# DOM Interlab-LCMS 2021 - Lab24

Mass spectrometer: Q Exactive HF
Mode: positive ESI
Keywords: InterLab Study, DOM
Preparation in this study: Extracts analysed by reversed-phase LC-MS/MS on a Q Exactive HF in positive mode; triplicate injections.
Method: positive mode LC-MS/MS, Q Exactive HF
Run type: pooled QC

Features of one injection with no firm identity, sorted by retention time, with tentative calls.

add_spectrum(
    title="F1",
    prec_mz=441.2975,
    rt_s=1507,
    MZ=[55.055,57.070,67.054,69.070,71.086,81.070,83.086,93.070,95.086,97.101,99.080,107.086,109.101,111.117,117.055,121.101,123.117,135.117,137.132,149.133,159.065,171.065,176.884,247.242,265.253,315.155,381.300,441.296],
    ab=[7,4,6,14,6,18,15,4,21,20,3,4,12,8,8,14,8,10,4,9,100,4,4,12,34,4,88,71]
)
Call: [M+Na]+ of C26H42O4; a weak lead is Diisononyl phthalate, CC(C)CCCCCCOC(=O)c1ccccc1C(=O)OCCCCCCC(C)C or something close to it. Likely class: Benzene and substituted derivatives. This ion alone may not settle the call.
Peak formulas, by exact mass: m/z 441.296 C26H42NaO4+ precursor; m/z 381.300 C23H41O4+ (C3HNa lost); m/z 265.253 C18H33O+; m/z 247.242 C18H31+; m/z 171.065 C8H11O4+; m/z 159.065 C7H11O4+; m/z 149.133 C11H17+; m/z 135.117 C10H15+; m/z 123.117 C9H15+; m/z 121.101 C9H13+; m/z 117.055 C5H9O3+; m/z 111.117 C8H15+; m/z 109.101 C8H13+; m/z 97.101 C7H13+; m/z 95.086 C7H11+; m/z 83.086 C6H11+; m/z 81.070 C6H9+; m/z 71.086 C5H11+; m/z 69.070 C5H9+; m/z 67.054 C5H7+; m/z 55.055 C4H7+

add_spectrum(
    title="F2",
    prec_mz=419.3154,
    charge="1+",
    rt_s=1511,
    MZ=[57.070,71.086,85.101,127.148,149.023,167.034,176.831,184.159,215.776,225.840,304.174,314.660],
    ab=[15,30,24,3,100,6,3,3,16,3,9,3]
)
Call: Tentative formulas, best first: C26H43O4+ (67% of fragment height). Under C26H43O4+: peaks explained: 167.034 C8H7O4+, 149.023 C8H5O3+, 85.101 C6H13+, 71.086 C5H11+, 57.070 C4H9+. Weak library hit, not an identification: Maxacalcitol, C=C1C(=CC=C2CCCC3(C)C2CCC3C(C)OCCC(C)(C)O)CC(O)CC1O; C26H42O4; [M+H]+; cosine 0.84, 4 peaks. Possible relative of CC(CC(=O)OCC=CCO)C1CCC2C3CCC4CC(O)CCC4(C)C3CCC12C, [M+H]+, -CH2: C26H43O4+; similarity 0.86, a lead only.

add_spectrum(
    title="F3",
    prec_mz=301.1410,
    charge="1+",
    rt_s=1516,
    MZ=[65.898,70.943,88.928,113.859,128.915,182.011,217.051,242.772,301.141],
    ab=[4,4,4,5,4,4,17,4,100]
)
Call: Composition C16H22NaO4+; not identified further. This ion alone may not settle the call.
